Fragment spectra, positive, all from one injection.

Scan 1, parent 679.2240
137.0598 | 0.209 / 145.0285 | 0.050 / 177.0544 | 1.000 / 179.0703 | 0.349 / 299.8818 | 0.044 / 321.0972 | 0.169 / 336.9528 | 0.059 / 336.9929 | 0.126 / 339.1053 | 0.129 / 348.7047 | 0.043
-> Tentative composition C32H39O16+. Confidence 0.74. Elutes at 280 s.

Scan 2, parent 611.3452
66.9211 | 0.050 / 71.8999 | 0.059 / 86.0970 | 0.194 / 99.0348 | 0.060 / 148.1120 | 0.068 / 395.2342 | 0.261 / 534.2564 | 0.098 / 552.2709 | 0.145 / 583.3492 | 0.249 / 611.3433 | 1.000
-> Precursor loses CO to 583.3492, C3H9N to 552.2709. Fragments with one fitting formula: 148.1120 C10H14N+, 86.0970 C5H12N+. Commonly read as 86.0970 (leucine or isoleucine immonium), though other structures fit. Elutes at 282 s.

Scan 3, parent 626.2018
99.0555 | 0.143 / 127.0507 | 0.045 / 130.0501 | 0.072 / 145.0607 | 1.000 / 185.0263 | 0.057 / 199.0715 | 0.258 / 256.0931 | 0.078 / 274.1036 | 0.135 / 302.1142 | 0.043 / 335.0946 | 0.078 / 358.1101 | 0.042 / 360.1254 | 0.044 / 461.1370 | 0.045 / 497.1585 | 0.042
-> Fragments with one fitting formula: 145.0607 C5H9N2O3+, 130.0501 C5H8NO3+, 99.0555 C4H7N2O+. Tentative formulas, best first: C23H36N3O17+ (score 0.11, explains 97%). Elutes at 284 s.

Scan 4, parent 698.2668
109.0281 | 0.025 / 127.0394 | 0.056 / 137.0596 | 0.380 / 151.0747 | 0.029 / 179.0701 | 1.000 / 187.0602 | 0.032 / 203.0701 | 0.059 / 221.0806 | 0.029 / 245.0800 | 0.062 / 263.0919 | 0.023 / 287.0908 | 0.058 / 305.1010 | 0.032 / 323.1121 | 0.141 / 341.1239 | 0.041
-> Fragments with one fitting formula: 127.0394 C6H7O3+. Tentative formulas, best first: C32H44NO16+ (score 0.65, explains 86%). The first would be C32H40O16 as [M+NH4]+. Elutes at 287 s.

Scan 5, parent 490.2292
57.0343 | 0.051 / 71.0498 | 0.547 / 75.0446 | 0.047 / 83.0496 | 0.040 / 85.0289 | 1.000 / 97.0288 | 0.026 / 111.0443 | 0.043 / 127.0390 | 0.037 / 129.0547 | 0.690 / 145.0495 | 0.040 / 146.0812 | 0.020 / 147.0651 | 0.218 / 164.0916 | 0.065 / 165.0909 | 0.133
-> Tentatively Eugenol rutinoside, C=CCc1ccc(OC2OC(COC3OC(C)C(O)C(O)C3O)C(O)C(O)C2O)c(OC)c1 or a related isomer (C22H32O11, [M+NH4]+). Confidence 0.52. Elutes at 290 s.
Structure candidates for C22H32O11 [M+NH4]+, most likely first: Eugenol rutinoside, C=CCc1ccc(OC2OC(COC3OC(C)C(O)C(O)C3O)C(O)C(O)C2O)c(OC)c1 0.35; something else 0.65

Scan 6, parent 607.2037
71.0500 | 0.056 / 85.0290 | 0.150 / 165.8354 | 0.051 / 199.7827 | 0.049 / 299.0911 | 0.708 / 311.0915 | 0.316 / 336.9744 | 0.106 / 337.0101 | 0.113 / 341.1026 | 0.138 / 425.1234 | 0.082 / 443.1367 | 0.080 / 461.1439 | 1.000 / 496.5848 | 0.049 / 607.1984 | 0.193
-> [M+H]+ of C29H34O14; probably embinin, COc1ccc(-c2cc(=O)c3c(O)c(C4OC(CO)C(O)C(O)C4OC4OC(C)C(O)C(O)C4O)c(OC)cc3o2)cc1 or a near isomer. Confidence 0.79. Elutes at 292 s.

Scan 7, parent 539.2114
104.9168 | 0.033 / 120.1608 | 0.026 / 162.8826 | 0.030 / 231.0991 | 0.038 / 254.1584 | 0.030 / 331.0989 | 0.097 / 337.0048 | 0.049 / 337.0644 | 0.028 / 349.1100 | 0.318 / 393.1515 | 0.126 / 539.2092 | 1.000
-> Tentative composition C24H36NaO12+. Confidence 0.51. Elutes at 294 s.

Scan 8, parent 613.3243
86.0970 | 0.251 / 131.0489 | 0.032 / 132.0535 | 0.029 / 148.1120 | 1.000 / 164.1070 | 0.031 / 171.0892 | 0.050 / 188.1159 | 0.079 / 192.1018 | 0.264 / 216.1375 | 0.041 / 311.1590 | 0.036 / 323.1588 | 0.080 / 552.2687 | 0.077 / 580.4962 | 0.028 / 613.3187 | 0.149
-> Tentative composition C32H45N4O8+. Confidence 0.58. Elutes at 297 s.

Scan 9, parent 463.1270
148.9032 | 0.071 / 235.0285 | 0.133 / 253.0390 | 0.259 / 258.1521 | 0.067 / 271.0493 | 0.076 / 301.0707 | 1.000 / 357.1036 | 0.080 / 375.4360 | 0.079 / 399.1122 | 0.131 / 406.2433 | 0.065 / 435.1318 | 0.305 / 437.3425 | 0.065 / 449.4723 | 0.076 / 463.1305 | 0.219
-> Precursor loses CO to 435.1318, CH2O2 + H2O to 399.1122. Tentative composition C15H27O16+. Possibly formed in the source. Some main peaks are unassigned, so the spectrum may be mixed. Elutes at 297 s.

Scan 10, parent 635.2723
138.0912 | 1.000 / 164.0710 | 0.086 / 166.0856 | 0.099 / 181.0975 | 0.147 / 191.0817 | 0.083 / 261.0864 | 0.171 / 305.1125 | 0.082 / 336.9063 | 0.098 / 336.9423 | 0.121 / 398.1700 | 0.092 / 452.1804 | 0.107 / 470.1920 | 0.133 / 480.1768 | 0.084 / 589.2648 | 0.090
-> Likely formula C33H38N4O9 ([M+H]+, ion C33H39N4O9+). Confidence 0.85. Elutes at 300 s.

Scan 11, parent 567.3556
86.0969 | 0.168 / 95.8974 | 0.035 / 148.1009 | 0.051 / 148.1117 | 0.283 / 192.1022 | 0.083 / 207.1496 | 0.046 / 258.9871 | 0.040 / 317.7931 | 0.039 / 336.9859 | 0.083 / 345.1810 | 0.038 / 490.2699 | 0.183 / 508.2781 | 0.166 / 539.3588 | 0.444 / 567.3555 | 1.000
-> Fragments with one fitting formula: 148.1117 C10H14N+, 86.0969 C5H12N+. Commonly read as 86.0969 (leucine or isoleucine immonium), though other structures fit. Elutes at 300 s.

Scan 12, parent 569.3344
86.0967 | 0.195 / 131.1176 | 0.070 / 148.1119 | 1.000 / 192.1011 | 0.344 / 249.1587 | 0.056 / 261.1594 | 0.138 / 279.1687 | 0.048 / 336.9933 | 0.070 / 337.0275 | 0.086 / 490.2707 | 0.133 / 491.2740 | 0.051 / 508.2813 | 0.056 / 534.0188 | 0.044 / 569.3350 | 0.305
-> Fragments with one fitting formula: 148.1119 C10H14N+, 86.0967 C5H12N+. Commonly read as 86.0967 (leucine or isoleucine immonium), though other structures fit. Elutes at 305 s.

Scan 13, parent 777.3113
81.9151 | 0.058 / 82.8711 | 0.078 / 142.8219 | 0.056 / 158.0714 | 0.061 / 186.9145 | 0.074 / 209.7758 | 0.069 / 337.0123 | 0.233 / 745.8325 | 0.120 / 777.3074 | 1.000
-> Tentative composition C40H50NaO14+. This scan alone may not settle the call. Elutes at 305 s.

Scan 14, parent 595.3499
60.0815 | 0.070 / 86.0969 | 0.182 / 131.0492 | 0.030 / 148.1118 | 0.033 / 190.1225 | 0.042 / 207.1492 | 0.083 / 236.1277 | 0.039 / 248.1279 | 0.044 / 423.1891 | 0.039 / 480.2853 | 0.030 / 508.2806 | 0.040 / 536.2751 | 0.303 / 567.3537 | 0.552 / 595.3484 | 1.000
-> Precursor loses CO to 567.3537, C3H9N to 536.2751. Tentative composition C33H47N4O6+. Confidence 0.51. Elutes at 309 s.

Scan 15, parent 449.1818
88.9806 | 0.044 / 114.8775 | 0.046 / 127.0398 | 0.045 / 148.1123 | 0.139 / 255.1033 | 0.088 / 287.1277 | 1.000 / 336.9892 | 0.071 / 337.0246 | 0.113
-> Precursor loses C6H10O5 to 287.1277. Composition C24H25N4O5+; not identified further. This scan alone may not settle the call. Confidence 0.95. Elutes at 309 s.

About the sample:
Source: Encephalartos altensteinii
Mass spectrometer: Orbitrap Fusion
Sample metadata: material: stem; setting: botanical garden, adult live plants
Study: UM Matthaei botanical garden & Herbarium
